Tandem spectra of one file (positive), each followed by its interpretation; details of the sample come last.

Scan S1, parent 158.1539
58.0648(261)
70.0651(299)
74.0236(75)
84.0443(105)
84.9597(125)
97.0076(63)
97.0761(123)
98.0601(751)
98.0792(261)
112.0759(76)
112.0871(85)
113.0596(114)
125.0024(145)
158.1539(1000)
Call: Ion formula probably C9H20NO+. RT 0.4 min.

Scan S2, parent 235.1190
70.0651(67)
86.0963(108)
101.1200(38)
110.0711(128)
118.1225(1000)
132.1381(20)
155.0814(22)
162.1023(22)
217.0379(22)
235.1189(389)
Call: Ion formula probably C11H15N4O2+. RT 0.4 min.

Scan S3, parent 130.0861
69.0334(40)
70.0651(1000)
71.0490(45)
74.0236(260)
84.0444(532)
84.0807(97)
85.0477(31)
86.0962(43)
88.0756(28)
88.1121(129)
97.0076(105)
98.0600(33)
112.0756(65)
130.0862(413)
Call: Ion C6H12NO2+, likely [M+H]+ of C6H11NO2; structure open. Confidence 0.79. RT 0.4 min.
Assigned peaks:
70.0651: C4H8N+ loss of C2H4O2
71.0490: C4H7O+ loss of C2H5NO
74.0236: C2H4NO2+ loss of C4H8
84.0444: C4H6NO+ loss of C2H6O
84.0807: C5H10N+ loss of CH2O2
86.0962: C5H12N+ loss of CO2
112.0756: C6H10NO+ loss of H2O
130.0862: C6H12NO2+ precursor

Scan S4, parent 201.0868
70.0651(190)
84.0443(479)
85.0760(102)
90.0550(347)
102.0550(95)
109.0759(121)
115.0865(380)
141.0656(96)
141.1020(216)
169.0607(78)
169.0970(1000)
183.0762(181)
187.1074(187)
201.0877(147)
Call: Composition C8H13N2O4+; not identified further. Confidence 0.99. RT 0.4 min.
Possible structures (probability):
3-oxo-3-[(2-oxopiperidin-3-yl)amino]propanoic acid, O=C(O)CC(=O)NC1CCCNC1=O as [M+H]+ 0.17
NCCCC(NC(=O)CC(=O)O)C(=O)O as [M+H-H2O]+ (in silico) 0.05
not listed 0.78
Assigned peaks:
70.0651: C4H8N+
84.0443: C4H6NO+
85.0760: C4H9N2+
90.0550: C3H8NO2+
102.0550: C4H8NO2+ loss of C4H5NO2
109.0759: C6H9N2+ loss of C2H4O4
115.0865: C5H11N2O+ loss of C3H2O3
141.0656: C6H9N2O2+ loss of C2H4O2
169.0607: C7H9N2O3+ loss of CH4O
183.0762: C8H11N2O3+ loss of H2O
201.0877: C8H13N2O4+ precursor

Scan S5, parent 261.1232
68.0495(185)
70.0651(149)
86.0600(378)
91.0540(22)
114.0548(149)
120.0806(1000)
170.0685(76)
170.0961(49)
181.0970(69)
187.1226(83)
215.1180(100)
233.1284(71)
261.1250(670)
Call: [M+H]+ of C14H16N2O3; probably cyclo(-L-Phe-D-6-Hyp), O=C1C(Cc2ccccc2)N=C(O)C2(O)CCCN12 or a near isomer. Likely class: Carboxylic acids and derivatives. Confidence 0.72. RT 0.4 min.
Possible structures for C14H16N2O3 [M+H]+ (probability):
cyclo(Phe-4-Hyp), O=C1C(Cc2ccccc2)N=C(O)C2CC(O)CN12 0.30
cyclo(-L-Phe-D-6-Hyp), O=C1C(Cc2ccccc2)N=C(O)C2(O)CCCN12 0.22
O=C1NC(Cc2ccccc2)C(=O)N2CCC(O)C12 0.08
3S-hydroxylcyclo(S-Pro-S-Phe), O=C1NC(Cc2ccccc2)C(=O)N2C(O)CCC12 0.06
not listed 0.34
Assigned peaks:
68.0495: C4H6N+
70.0651: C4H8N+
86.0600: C4H8NO+
114.0548: C5H8NO2+
120.0806: C8H10N+
170.0961: C12H12N+ loss of C2H5NO3
181.0970: C9H13N2O2+ loss of C5H4O
187.1226: C12H15N2+ loss of C2H2O3
215.1180: C13H15N2O+ loss of CH2O2
233.1284: C13H17N2O2+ loss of CO
261.1250: C14H17N2O3+ precursor

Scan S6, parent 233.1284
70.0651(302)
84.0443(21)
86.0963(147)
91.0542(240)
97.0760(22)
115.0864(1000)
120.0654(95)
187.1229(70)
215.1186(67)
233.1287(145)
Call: Likely N-(2-oxopiperidin-3-yl)-2-phenylacetamide, O=C(Cc1ccccc1)NC1CCCNC1=O (C13H16N2O2, [M+H]+). Likely class: Carboxylic acids and derivatives. Confidence 0.72. RT 0.5 min.
Possible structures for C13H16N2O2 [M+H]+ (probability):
N-(2-oxopiperidin-3-yl)-2-phenylacetamide, O=C(Cc1ccccc1)NC1CCCNC1=O 0.72
not listed 0.28
Assigned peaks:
70.0651: C4H8N+
86.0963: C5H12N+
91.0542: C7H7+ benzyl/tropylium
115.0864: C5H11N2O+ from *NC1CCCNC1=O
187.1229: C12H15N2+ loss of CH2O2
215.1186: C13H15N2O+ loss of H2O
233.1287: C13H17N2O2+ precursor

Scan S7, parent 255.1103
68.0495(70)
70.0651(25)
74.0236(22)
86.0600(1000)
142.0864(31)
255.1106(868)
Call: Ion C10H20KN2O3+, likely [M+K]+ of C10H20N2O3; structure open. Likely class: Carboxylic acids and derivatives. Another ion of the same compound would help confirm this. Confidence 0.87. RT 0.5 min.
Assigned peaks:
68.0495: C4H6N+
86.0600: C4H8NO+
255.1106: C10H20KN2O3+ precursor

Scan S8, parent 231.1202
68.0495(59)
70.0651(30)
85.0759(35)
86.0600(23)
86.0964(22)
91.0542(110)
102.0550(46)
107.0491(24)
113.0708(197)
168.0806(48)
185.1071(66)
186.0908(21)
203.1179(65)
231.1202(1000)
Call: Low-mass fragments fit 113.0708 C5H9N2O+, 91.0542 C7H7+, 86.0964 C5H12N+, 86.0600 C4H8NO+, 85.0759 C4H9N2+, 70.0651 C4H8N+, 68.0495 C4H6N+. Possible markers: 91.0542 (benzyl or tropylium), 70.0651 (proline immonium). No formula scored well. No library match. RT 0.6 min.

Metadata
Source given for the study: community of bacterial strains
Instrument: Q Exactive Plus
Study design: Bacterial strains were isolated from the Neptune's Cup sponge Cliona patera, grown in marine broth and extracted with ethyl acetate. Extracts of quorum sensing inhibitory strains were profiled by LC-MS/MS molecular networking to compare their chemistry.
Preparation in this study: Strains grown in marine broth 14 days at 25 C, ethyl acetate extraction, C18 SPE cleanup, Hypersil GOLD C18 column, Q Exactive Plus, positive mode data-dependent MS/MS.
Material: bacterial culture ethyl acetate extract
Extract: ethyl acetate
Setting: sponge outer cup
Method: Q Exactive Plus, C18, positive mode
Medium: marine broth
Study: 18 Bacterial Strains Cliona Patera 03092020
Repository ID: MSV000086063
